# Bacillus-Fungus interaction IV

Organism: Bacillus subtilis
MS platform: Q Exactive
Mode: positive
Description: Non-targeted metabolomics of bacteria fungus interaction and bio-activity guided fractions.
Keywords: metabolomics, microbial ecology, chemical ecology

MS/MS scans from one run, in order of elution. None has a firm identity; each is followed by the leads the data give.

{"Title": "F1", "PrecMz": 1044.6556, "Charge": "1+", "RetentionTimeS": 346, "peakList": {"124.0625": 3, "173.8630": 3, "264.2699": [3, "C18H34N+"], "264.7418": 3, "320.2314": 19, "365.2537": 7, "375.2742": 5, "391.2666": 24, "463.2549": 8, "481.2658": 21, "572.4057": 4, "594.3464": 10, "671.4729": 6, "693.4186": 6, "742.5233": 4, "814.4974": 5, "832.4921": 4, "845.6701": 4, "945.5896": 4, "1020.2248": 3, "1044.6581": [100, "C52H91N7NaO13+ precursor"]}}
Assignment: Ion C52H91N7NaO13+, likely [M+Na]+ of C52H91N7O13; structure open. Confidence 0.96.
Ranked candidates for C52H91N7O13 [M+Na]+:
CC(C)CCCCCCCCCC1CC(=O)NC(CCC(=O)O)C(=O)NC(CC(C)C)C(=O)NC(CC(C)C)C(=O)NC(C(C)C)C(=O)NC(CC(=O)O)C(=O)NC(CC(C)C)C(=O)NC(C(C)C)C(=O)O1, p=30%
CCC(C)CCCCCCCCC1CC(=O)NC(CCC(=O)O)C(=O)NC(CC(C)C)C(=O)NC(CC(C)C)C(=O)NC(C(C)C)C(=O)NC(CC(=O)O)C(=O)NC(CC(C)C)C(=O)NC(C(C)C)C(=O)O1, p=11%
something else, p=59%

{"Title": "F2", "PrecMz": 726.5239, "Charge": "1+", "RetentionTimeS": 346, "peakList": {"81.0702": [15, "C6H9+"], "83.0858": [8, "C6H11+"], "85.1014": [5, "C6H13+"], "95.0857": [16, "C7H11+"], "97.1014": [6, "C7H13+"], "109.1013": [15, "C8H13+"], "111.1173": 4, "123.1172": [7, "C9H15+"], "299.2581": [5, "C18H35O3+"], "537.4885": [100, "C34H65O4+"]}}
Assignment: Ion C37H77NO10P+, likely [M+NH4]+ of C37H73O10P; structure open. Confidence 0.76.

{"Title": "F3", "PrecMz": 1067.7340, "Charge": "1+", "RetentionTimeS": 347, "peakList": {"84.0445": [19, "C4H6NO+"], "86.0966": [100, "C5H12N+"], "102.0552": [11, "C4H8NO2+"], "130.0498": [9, "C5H8NO3+"], "185.1651": [11, "C10H21N2O+"], "199.1809": [36, "C11H23N2O+"], "201.1236": [26, "C9H17N2O3+"], "213.1602": [6, "C11H21N2O2+"], "227.1753": [35, "C12H23N2O2+"], "229.1187": 20, "231.1711": [6, "C11H23N2O3+"], "240.2329": [9, "C15H30NO+"], "328.1867": 17, "342.2021": 9, "352.2497": 16, "370.2581": 24, "441.2711": 13, "465.3357": 6, "483.3450": 15, "596.4243": 9, "671.4332": 24, "1022.6793": [8, "C52H92N7O13+ (C2H7N lost)"]}}
Assignment: Ion C54H99N8O13+, likely [M+NH4]+ of C54H95N7O13; structure open. Confidence 0.94.
Ranked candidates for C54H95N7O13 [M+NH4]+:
Surfactin D, CC(C)CCCCCCCCCCC1CC(=O)NC(CCC(=O)O)C(=O)NC(CC(C)C)C(=O)NC(CC(C)C)C(=O)NC(C(C)C)C(=O)NC(CC(=O)O)C(=O)NC(CC(C)C)C(=O)NC(CC(C)C)C(=O)O1, p=10%
something else, p=90%

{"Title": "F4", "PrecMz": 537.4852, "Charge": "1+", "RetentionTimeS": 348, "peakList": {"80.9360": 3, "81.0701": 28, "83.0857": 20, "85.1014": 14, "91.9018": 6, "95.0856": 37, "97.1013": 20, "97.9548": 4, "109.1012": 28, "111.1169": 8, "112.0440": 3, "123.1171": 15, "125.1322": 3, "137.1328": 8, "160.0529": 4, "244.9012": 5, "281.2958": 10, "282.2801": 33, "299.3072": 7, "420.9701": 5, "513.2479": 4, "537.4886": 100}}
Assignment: Fragments with one fitting formula: 137.1328 C10H17+, 125.1322 C9H17+, 123.1171 C9H15+, 111.1169 C8H15+, 109.1012 C8H13+, 97.1013 C7H13+, 95.0856 C7H11+, 85.1014 C6H13+, 83.0857 C6H11+, 81.0701 C6H9+.

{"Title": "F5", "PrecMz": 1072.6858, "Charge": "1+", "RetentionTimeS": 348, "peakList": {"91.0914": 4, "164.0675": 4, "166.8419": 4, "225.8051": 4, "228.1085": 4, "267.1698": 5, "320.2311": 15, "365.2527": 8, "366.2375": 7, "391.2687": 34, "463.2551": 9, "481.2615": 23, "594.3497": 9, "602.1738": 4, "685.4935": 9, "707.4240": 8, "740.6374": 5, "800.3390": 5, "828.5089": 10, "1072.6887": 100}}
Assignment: [M+Na]+ of C54H95N7O13; probably Surfactin D, CC(C)CCCCCCCCCCC1CC(=O)NC(CCC(=O)O)C(=O)NC(CC(C)C)C(=O)NC(CC(C)C)C(=O)NC(C(C)C)C(=O)NC(CC(=O)O)C(=O)NC(CC(C)C)C(=O)NC(CC(C)C)C(=O)O1 or a near isomer. Confidence 0.88.
Ranked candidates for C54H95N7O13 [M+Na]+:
Surfactin D, CC(C)CCCCCCCCCCC1CC(=O)NC(CCC(=O)O)C(=O)NC(CC(C)C)C(=O)NC(CC(C)C)C(=O)NC(C(C)C)C(=O)NC(CC(=O)O)C(=O)NC(CC(C)C)C(=O)NC(CC(C)C)C(=O)O1, p=8%
CCCC1NC(=O)C(CCC(=O)O)NC(=O)CC(CCCCCCCCCCCC(C)C)OC(=O)C(C(C)C)NC(=O)C(CC(C)C)NC(=O)C(CC(=O)O)NC(=O)C(CC(C)C)NC(=O)C(CC(C)C)NC1=O, p=4%
something else, p=88%

{"Title": "F6", "PrecMz": 551.5008, "Charge": "1+", "RetentionTimeS": 348, "peakList": {"81.0702": [43, "C6H9+"], "83.0857": [23, "C6H11+"], "85.1014": [13, "C6H13+"], "86.0972": 4, "95.0857": [42, "C7H11+"], "97.1012": [23, "C7H13+"], "100.8658": 3, "109.1011": [26, "C8H13+"], "111.1170": [13, "C8H15+"], "123.1170": [12, "C9H15+"], "137.1331": [7, "C10H17+"], "151.1487": [4, "C11H19+"], "240.1744": 3, "242.0342": 3, "334.2978": 3, "504.0190": 4, "551.5044": [100, "C35H67O4+ precursor"]}}
Assignment: Best ion formula, uncertain: C35H67O4+.

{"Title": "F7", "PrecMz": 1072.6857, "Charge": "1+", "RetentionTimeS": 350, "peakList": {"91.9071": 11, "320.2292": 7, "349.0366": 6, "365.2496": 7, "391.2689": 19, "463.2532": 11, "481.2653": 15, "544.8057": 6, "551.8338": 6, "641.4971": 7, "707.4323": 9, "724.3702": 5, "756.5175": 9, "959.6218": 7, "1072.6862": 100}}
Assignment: Ion C54H95N7NaO13+, likely [M+Na]+ of C54H95N7O13; structure open. Confidence 0.99.
Ranked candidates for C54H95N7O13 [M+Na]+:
Surfactin D, CC(C)CCCCCCCCCCC1CC(=O)NC(CCC(=O)O)C(=O)NC(CC(C)C)C(=O)NC(CC(C)C)C(=O)NC(C(C)C)C(=O)NC(CC(=O)O)C(=O)NC(CC(C)C)C(=O)NC(CC(C)C)C(=O)O1, p=26%
CCCC1NC(=O)C(CCC(=O)O)NC(=O)CC(CCCCCCCCCCCC(C)C)OC(=O)C(C(C)C)NC(=O)C(CC(C)C)NC(=O)C(CC(=O)O)NC(=O)C(CC(C)C)NC(=O)C(CC(C)C)NC1=O, p=11%
CCCCCCCCCCCCCC1CC(=O)NC(CCC(=O)O)C(=O)NC(CC(C)C)C(=O)NC(CC(C)C)C(=O)NC(C(C)C)C(=O)NC(CC(=O)O)C(=O)NC(CC(C)C)C(=O)NC(CC(C)C)C(=O)O1 (in silico), p=4%
CCCCCCCCCCCCCC1CC(=O)NC(CCC(=O)O)C(=O)NC(CC(C)C)C(=O)NC(CC(C)C)C(=O)NC(C(C)C)C(=O)NC(CC(=O)O)C(=O)NC(CC(C)C)C(=O)NC(C(C)CC)C(=O)O1 (in silico), p=3%
CCC(C)C1NC(=O)C(CC(C)C)NC(=O)C(CC(=O)O)NC(=O)C(C(C)C)NC(=O)C(CC(C)C)NC(=O)C(CC(C)C)NC(=O)C(CCC(=O)O)NC(=O)CC(CCCCCCCCCCC(C)C)OC1=O (in silico), p=3%
something else, p=53%

{"Title": "F8", "PrecMz": 726.5236, "Charge": "1+", "RetentionTimeS": 351, "peakList": {"81.0701": [12, "C6H9+"], "83.0858": [10, "C6H11+"], "85.1011": [5, "C6H13+"], "95.0856": [19, "C7H11+"], "97.1013": [7, "C7H13+"], "109.1013": [12, "C8H13+"], "111.1170": 4, "123.1169": [7, "C9H15+"], "137.1325": 4, "299.2570": [5, "C18H35O3+"], "537.4878": [100, "C34H65O4+"]}}
Assignment: Ion C37H77NO10P+, likely [M+NH4]+ of C37H73O10P; structure open. Confidence 0.76.
